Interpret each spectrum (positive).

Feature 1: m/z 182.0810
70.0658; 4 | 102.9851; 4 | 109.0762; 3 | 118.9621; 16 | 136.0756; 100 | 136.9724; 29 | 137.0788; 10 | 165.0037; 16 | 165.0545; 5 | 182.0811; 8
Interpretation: Losses from the precursor: CH2O2 to 136.0756. Peaks explained: 165.0545 C9H9O3+, 136.0756 C8H10NO+. C9H12NO3+; most likely C9H11NO3 as [M+H]+. No structure assigned. (p = 0.89). Elutes at 6.7 min. CE 30.
Candidates, with the chance of each: o-Tyrosine, NC(Cc1ccccc1O)C(=O)O as [M+H]+: 0.43; 3-Hydroxyphenylalanine, NC(Cc1cccc(O)c1)C(=O)O as [M+H]+: 0.08; 2-(3-hydroxypyridin-1-ium-1-yl)butanoic acid, CCC(C(=O)O)[n+]1cccc(O)c1 as [M]+: 0.03; none of these: 0.46

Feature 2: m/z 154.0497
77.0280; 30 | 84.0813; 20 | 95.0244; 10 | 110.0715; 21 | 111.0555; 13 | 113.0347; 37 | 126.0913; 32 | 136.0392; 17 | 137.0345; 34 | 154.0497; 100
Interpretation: Losses from the precursor: H2O to 136.0392. By mass alone: 113.0347 C4H5N2O2+, 95.0244 C4H3N2O+. Elutes at 6.5 min. CE 30.

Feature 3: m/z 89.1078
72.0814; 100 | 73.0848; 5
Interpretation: Losses from the precursor: NH3 to 72.0814. C4H13N2+; most likely C4H12N2 as [M+H]+. No structure assigned. Likely class: Organonitrogen compounds. (p = 0.88). Elutes at 6.6 min. CE 30.
Candidates for C4H12N2 [M+H]+, with the chance of each: Putrescine, NCCCCN: 0.45; none of these: 0.55

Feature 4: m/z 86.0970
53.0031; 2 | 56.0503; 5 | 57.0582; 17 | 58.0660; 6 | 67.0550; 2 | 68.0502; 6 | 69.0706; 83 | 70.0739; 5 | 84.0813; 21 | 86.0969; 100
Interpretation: Losses from the precursor: NH3 to 69.0706. By mass alone: 84.0813 C5H10N+, 69.0706 C5H9+. Elutes at 6.5 min. CE 30.

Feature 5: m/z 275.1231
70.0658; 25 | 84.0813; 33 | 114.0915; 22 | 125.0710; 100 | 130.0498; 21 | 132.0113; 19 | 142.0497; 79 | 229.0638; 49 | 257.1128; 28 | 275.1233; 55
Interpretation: Losses from the precursor: H2O to 257.1128. Ion formula probably C11H19N2O6+. This ion alone may not settle the call. (p = 0.63). Elutes at 6.5 min. CE 30.

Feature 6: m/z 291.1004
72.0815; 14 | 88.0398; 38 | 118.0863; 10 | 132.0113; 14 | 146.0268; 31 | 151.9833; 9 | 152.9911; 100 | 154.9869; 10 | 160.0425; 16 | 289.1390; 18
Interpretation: Assigned ions: 160.0425 C6H10NO2S+, 146.0268 C5H8NO2S+, 132.0113 C4H6NO2S+, 118.0863 C5H12NO2+, 88.0398 C3H6NO2+, 72.0815 C4H10N+. C11H19N2O5S+; most likely C11H18N2O5S as [M+H]+. No structure assigned. Elutes at 6.5 min. CE 30.

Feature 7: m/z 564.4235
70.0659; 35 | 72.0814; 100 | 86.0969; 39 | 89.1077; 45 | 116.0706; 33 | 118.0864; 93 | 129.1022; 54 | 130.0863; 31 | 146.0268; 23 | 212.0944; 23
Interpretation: By mass alone: 130.0863 C6H12NO2+, 129.1022 C6H13N2O+, 118.0864 C5H12NO2+, 116.0706 C5H10NO2+, 89.1077 C4H13N2+, 86.0969 C5H12N+, 72.0814 C4H10N+, 70.0659 C4H8N+. Elutes at 6.6 min. CE 30.

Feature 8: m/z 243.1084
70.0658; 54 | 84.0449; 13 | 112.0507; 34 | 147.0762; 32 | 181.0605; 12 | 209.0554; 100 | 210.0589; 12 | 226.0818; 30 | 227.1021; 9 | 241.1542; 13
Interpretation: Losses from the precursor: NH3 to 226.0818. Composition C9H15N4O4+; not identified further. This ion alone may not settle the call. (p = 0.97). Elutes at 6.4 min. CE 30.

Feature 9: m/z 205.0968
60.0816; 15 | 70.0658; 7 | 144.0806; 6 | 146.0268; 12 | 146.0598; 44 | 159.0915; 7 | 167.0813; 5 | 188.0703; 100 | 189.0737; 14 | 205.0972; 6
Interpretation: Losses from the precursor: NH3 to 188.0703. Fragment formulas: 188.0703 C11H10NO2+, 159.0915 C10H11N2+, 146.0598 C9H8NO+, 70.0658 C4H8N+. Likely Tryptophan, NC(Cc1c[nH]c2ccccc12)C(=O)O (C11H12N2O2, [M+H]+). Likely class: Indoles and derivatives. (p = 0.80). Elutes at 6.5 min. CE 30.
Candidates for C11H12N2O2 [M+H]+, with the chance of each: Tryptophan, NC(Cc1c[nH]c2ccccc12)C(=O)O: 0.80; none of these: 0.20

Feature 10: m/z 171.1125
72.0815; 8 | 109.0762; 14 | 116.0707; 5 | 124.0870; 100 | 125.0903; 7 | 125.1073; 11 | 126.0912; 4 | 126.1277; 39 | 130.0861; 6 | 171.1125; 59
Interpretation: Losses from the precursor: CH2O2 to 125.1073. C8H15N2O2+; most likely C8H14N2O2 as [M+H]+. No structure assigned. Elutes at 6.7 min. CE 30.

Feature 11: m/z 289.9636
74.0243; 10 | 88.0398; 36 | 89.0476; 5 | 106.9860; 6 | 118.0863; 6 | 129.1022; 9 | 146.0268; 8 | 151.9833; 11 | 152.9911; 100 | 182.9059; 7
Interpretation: By mass alone: 88.0398 C3H6NO2+, 74.0243 C2H4NO2+. Elutes at 6.7 min. CE 30.

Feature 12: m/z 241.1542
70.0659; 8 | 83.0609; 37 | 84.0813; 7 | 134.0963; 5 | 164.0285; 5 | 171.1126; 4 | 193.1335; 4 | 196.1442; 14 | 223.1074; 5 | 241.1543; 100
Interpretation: Ion formula probably C12H21N2O3+. The call may need more than this one scan. (p = 0.83). Elutes at 6.3 min. CE 30.

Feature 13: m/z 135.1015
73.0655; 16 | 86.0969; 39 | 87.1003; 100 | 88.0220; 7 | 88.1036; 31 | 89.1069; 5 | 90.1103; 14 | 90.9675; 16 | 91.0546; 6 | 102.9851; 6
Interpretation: By mass alone: 86.0969 C5H12N+, 73.0655 C4H9O+. Elutes at 6.5 min. CE 30.

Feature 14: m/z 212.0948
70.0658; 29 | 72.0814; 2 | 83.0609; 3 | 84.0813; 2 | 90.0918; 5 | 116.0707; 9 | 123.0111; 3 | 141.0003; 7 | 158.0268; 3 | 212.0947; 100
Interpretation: Assigned ions: 116.0707 C5H10NO2+, 70.0658 C4H8N+. Ion formula probably C7H18NO4S+. (p = 0.53). Elutes at 6.6 min. CE 30.
Candidates for C7H17NO4S [M]+, with the chance of each: C[N+](C)(CCO)CCCS(=O)(=O)[O-]: 0.30; none of these: 0.70

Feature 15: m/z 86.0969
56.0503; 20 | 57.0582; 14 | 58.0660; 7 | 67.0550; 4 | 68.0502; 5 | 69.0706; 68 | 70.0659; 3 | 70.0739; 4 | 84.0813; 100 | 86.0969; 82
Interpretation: Losses from the precursor: NH3 to 69.0706. Fragment formulas: 69.0706 C5H9+, 58.0660 C3H8N+, 56.0503 C3H6N+. C5H12N+; most likely C5H11N as [M+H]+. No structure assigned. (p = 0.74). Elutes at 6.7 min. CE 30.
Candidates for C5H11N [M+H]+, with the chance of each: Piperidine, C1CCNCC1: 0.19; Cyclopentylamine, NC1CCCC1: 0.06; none of these: 0.75

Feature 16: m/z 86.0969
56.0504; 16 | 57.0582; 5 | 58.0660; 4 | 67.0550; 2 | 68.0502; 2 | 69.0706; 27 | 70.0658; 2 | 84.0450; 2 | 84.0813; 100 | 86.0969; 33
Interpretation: Losses from the precursor: NH3 to 69.0706. Fragments: 69.0706 C5H9+, 56.0504 C3H6N+. C5H12N+; most likely C5H11N as [M+H]+. No structure assigned. Elutes at 6.9 min. CE 30.

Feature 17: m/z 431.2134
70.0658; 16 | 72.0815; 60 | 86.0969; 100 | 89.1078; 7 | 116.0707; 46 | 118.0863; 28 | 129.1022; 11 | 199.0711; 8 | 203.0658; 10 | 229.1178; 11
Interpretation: By mass alone: 129.1022 C6H13N2O+, 118.0863 C5H12NO2+, 116.0707 C5H10NO2+, 89.1078 C4H13N2+, 86.0969 C5H12N+, 72.0815 C4H10N+, 70.0658 C4H8N+. Elutes at 6.6 min. CE 30.

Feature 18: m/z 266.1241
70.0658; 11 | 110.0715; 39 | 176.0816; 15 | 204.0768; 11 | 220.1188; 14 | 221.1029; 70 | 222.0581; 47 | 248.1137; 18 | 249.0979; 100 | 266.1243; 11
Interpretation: Losses from the precursor: NH3 to 249.0979, H2O to 248.1137, CH3NO to 221.1029, CH2O2 to 220.1188. Fragment formulas: 249.0979 C11H13N4O3+, 221.1029 C10H13N4O2+. C11H16N5O3+; most likely C11H15N5O3 as [M+H]+. No structure assigned. Likely class: Carboxylic acids and derivatives. (p = 0.87). Elutes at 6.4 min. CE 30.
Candidates, with the chance of each: NC(=O)CCC1NC(=O)C(Cc2cnc[nH]2)NC1=O as [M+H]+ (in silico): 0.19; glutaminylhistidine, NC(=O)CCC(N)C(=O)NC(Cc1cnc[nH]1)C(=O)O as [M+H-H2O]+: 0.04; none of these: 0.77

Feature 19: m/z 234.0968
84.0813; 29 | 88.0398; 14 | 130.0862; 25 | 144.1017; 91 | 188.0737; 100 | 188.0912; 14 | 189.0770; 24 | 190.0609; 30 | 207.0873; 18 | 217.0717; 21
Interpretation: Peaks explained: 217.0717 C9H13O6+, 207.0873 C8H15O6+, 188.0912 C8H14NO4+, 144.1017 C7H14NO2+, 130.0862 C6H12NO2+, 84.0813 C5H10N+. C9H16NO6+; most likely C9H15NO6 as [M+H]+. No structure assigned. Likely class: Carboxylic acids and derivatives. (p = 0.94) The spectrum may be mixed. Elutes at 6.3 min. CE 30.

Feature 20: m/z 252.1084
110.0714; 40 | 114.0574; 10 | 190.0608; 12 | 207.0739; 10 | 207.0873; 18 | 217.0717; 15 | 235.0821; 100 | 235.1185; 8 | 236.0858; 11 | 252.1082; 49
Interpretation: Losses from the precursor: NH3 to 235.0821, H2O + NH3 to 217.0717, CH3NO to 207.0873. C10H14N5O3+; most likely C10H13N5O3 as [M+H]+. No structure assigned. (p = 0.81). Elutes at 6.6 min. CE 30.
Candidates, with the chance of each: NC(=O)CC1NC(=O)C(Cc2cnc[nH]2)NC1=O as [M+H]+ (in silico): 0.20; Asparaginyl-Histidine, NC(=O)CC(N)C(=O)NC(Cc1c[nH]cn1)C(=O)O as [M+H-H2O]+: 0.04; none of these: 0.76

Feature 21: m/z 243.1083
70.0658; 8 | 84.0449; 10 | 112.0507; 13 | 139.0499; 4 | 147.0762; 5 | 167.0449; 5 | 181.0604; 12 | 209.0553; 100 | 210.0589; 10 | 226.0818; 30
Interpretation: Losses from the precursor: NH3 to 226.0818. Peaks explained: 226.0818 C9H12N3O4+, 181.0604 C8H9N2O3+, 167.0449 C7H7N2O3+, 112.0507 C4H6N3O+, 84.0449 C4H6NO+, 70.0658 C4H8N+. Composition C9H15N4O4+; not identified further. Some main peaks are unassigned, so the spectrum may be mixed. Elutes at 6.6 min. CE 30.

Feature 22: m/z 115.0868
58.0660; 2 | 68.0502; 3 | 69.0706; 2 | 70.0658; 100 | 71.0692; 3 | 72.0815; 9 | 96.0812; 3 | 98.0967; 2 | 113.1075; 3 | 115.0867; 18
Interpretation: Losses from the precursor: CH3NO to 70.0658. Peaks explained: 72.0815 C4H10N+, 70.0658 C4H8N+. C5H11N2O+; most likely C5H10N2O as [M+H]+. No structure assigned. Likely class: Carboxylic acids and derivatives. (p = 0.87). Elutes at 6.3 min. CE 30.
Candidates, with the chance of each: 3-aminopiperidin-2-one, NC1CCCNC1=O as [M+H]+: 0.20; prolinamide, NC(=O)C1CCCN1 as [M+H]+: 0.06; Ornithine, NCCCC(N)C(=O)O as [M+H-H2O]+: 0.05; none of these: 0.69

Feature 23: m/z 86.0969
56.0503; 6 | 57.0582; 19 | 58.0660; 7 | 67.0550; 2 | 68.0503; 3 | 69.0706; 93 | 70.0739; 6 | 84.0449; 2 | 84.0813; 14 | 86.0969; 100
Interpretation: Losses from the precursor: NH3 to 69.0706. By mass alone: 84.0813 C5H10N+, 69.0706 C5H9+. Elutes at 6.3 min. CE 30.

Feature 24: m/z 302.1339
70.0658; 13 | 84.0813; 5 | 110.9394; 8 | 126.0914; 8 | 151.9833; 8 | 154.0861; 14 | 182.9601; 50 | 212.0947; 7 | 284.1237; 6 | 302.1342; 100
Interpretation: Losses from the precursor: H2O to 284.1237. Ion formula probably C12H20N3O6+. This scan alone may not settle the call. Elutes at 6.4 min. CE 30.

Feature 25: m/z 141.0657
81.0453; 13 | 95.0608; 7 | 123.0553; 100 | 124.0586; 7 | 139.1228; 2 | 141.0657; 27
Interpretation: Losses from the precursor: H2O to 123.0553, C2H4O2 to 81.0453. [M+H]+ of C6H8N2O2; best candidate, uncertain: imidazole propionate, O=C(O)CCc1c[nH]cn1. Likely class: Azoles. (p = 0.53). Elutes at 6.6 min. CE 30.
Candidates for C6H8N2O2 [M+H]+, with the chance of each: imidazole propionate, O=C(O)CCc1c[nH]cn1: 0.53; 2-(1,2-dihydropyrazin-2-yl)acetic acid, O=C(O)CC1C=NC=CN1: 0.05; none of these: 0.42

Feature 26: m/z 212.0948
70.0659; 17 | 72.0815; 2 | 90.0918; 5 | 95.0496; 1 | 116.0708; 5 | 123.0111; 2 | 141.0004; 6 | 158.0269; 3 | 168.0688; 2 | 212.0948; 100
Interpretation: Assigned ions: 116.0708 C5H10NO2+, 90.0918 C4H12NO+, 70.0659 C4H8N+. Ion formula probably C7H18NO4S+. (p = 0.53). Elutes at 6.8 min. CE 30.
Candidates for C7H17NO4S [M]+, with the chance of each: C[N+](C)(CCO)CCCS(=O)(=O)[O-]: 0.30; none of these: 0.70

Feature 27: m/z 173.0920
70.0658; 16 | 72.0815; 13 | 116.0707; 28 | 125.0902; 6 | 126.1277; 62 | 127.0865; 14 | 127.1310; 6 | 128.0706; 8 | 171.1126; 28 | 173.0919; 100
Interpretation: Losses from the precursor: CH3NO to 128.0706, CH2O2 to 127.0865. Peaks explained: 128.0706 C6H10NO2+, 127.0865 C6H11N2O+, 116.0707 C5H10NO2+, 72.0815 C4H10N+, 70.0658 C4H8N+. C7H13N2O3+; most likely C7H12N2O3 as [M+H]+. No structure assigned. Elutes at 6.9 min. CE 30.

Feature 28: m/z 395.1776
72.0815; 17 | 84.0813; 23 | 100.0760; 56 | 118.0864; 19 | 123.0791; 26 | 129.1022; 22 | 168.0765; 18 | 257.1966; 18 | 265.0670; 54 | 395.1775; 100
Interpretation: By mass alone: 168.0765 C7H10N3O2+, 129.1022 C6H13N2O+, 118.0864 C5H12NO2+, 100.0760 C5H10NO+, 84.0813 C5H10N+, 72.0815 C4H10N+. Elutes at 6.5 min. CE 30.

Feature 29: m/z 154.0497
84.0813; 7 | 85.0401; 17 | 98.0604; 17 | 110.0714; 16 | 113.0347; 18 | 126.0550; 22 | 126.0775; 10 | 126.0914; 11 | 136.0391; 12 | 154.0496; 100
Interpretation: Losses from the precursor: H2O to 136.0391, CO to 126.0550. By mass alone: 126.0550 C6H8NO2+, 113.0347 C4H5N2O2+, 98.0604 C5H8NO+, 85.0401 C3H5N2O+. Elutes at 6.3 min. CE 30.

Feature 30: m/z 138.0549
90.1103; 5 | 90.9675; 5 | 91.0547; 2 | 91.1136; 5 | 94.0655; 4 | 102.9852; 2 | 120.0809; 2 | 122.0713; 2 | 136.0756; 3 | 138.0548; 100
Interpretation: Losses from the precursor: CO2 to 94.0655. Ion formula probably C7H8NO2+. Elutes at 6.4 min. CE 30.

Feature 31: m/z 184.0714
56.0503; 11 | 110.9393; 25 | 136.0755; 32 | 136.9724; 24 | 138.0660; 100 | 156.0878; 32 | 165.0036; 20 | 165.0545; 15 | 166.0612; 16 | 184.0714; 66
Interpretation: Losses from the precursor: H2O to 166.0612, CH2O2 to 138.0660. Main product ions: 166.0612 C7H8N3O2+, 138.0660 C6H8N3O+. Ion formula probably C7H10N3O3+. (p = 0.87). Elutes at 6.4 min. CE 30.

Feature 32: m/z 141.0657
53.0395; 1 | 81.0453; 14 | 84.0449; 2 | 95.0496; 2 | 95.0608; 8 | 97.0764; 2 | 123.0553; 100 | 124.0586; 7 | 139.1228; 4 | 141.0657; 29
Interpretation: Losses from the precursor: H2O to 123.0553, C2H4O2 to 81.0453. [M+H]+ of C6H8N2O2; best candidate, uncertain: imidazole propionate, O=C(O)CCc1c[nH]cn1. (p = 0.52). Elutes at 6.8 min. CE 30.
Candidates for C6H8N2O2 [M+H]+, with the chance of each: imidazole propionate, O=C(O)CCc1c[nH]cn1: 0.52; 2-(1,2-dihydropyrazin-2-yl)acetic acid, O=C(O)CC1C=NC=CN1: 0.05; none of these: 0.43

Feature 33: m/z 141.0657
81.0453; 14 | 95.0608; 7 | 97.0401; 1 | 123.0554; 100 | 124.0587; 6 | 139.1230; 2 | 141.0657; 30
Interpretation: Losses from the precursor: H2O to 123.0554, C2H4O2 to 81.0453. Main product ions: 123.0554 C6H7N2O+, 95.0608 C5H7N2+, 81.0453 C4H5N2+. [M+H]+ of C6H8N2O2; best candidate, uncertain: imidazole propionate, O=C(O)CCc1c[nH]cn1. Likely class: Azoles. (p = 0.53). Elutes at 6.4 min. CE 30.
Candidates for C6H8N2O2 [M+H]+, with the chance of each: imidazole propionate, O=C(O)CCc1c[nH]cn1: 0.53; 2-(1,2-dihydropyrazin-2-yl)acetic acid, O=C(O)CC1C=NC=CN1: 0.05; none of these: 0.42

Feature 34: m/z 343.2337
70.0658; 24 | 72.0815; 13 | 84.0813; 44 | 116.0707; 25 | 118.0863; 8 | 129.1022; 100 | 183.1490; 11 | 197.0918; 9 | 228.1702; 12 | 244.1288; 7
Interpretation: Fragments: 129.1022 C6H13N2O+, 84.0813 C5H10N+. Tentatively Lys-Val-Pro, CC(C)C(NC(=O)C(N)CCCCN)C(=O)N1CCCC1C(=O)O or a related isomer (C16H30N4O4, [M+H]+). (p = 0.67). Elutes at 6.7 min. CE 30.
Candidates for C16H30N4O4 [M+H]+, with the chance of each: Lys-Val-Pro, CC(C)C(NC(=O)C(N)CCCCN)C(=O)N1CCCC1C(=O)O: 0.67; none of these: 0.33

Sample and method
Source: Mus musculus gut microbiota
Instrument: Thermo Q Exactive Orbitrap
Treatment: 13C-cellulose
Time: 24 h
Material: culture medium of fecal microbiota
Dose: 4 g/L
Method: HILIC positive mode
Sample metadata: matrix: Media
Data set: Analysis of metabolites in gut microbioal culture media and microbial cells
